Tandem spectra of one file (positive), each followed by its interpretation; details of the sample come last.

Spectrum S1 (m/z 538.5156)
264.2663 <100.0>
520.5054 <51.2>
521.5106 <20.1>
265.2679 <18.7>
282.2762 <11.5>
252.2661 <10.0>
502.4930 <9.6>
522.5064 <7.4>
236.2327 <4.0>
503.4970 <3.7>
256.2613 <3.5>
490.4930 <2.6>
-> A weak lead: Cer 34:1;O2, C34H67NO3, [M+H]+. Retention 845 s.
Assigned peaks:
- m/z 520.5054 C34H66NO2+ (loss of H2O)
- m/z 502.4930 C34H64NO+ (loss of 2 H2O)
- m/z 282.2762 C18H36NO+
- m/z 264.2663 C18H34N+
- m/z 252.2661 C17H34N+

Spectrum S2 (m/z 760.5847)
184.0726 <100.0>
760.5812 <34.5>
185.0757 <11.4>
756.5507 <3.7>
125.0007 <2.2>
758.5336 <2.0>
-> A weak lead: PC 34:1, C42H82NO8P, [M+H]+. A better scan would help confirm this. Retention 917 s.

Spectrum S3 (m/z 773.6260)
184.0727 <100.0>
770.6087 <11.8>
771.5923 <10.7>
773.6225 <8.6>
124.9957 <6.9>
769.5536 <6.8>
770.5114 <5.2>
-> A weak lead: PC O-36:2, C44H86NO7P, [M+H]+. What was isolated is the M+1 isotope of that ion. Retention 952 s.

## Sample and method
Organism: Homo sapiens
Mass spectrometer: maXis
Material: lung tissue
Extract: ethyl acetate:methanol:water 2:2:1
Clinical group: cystic fibrosis
Project: Cystic Fibrosis Human lung tissue
Accession: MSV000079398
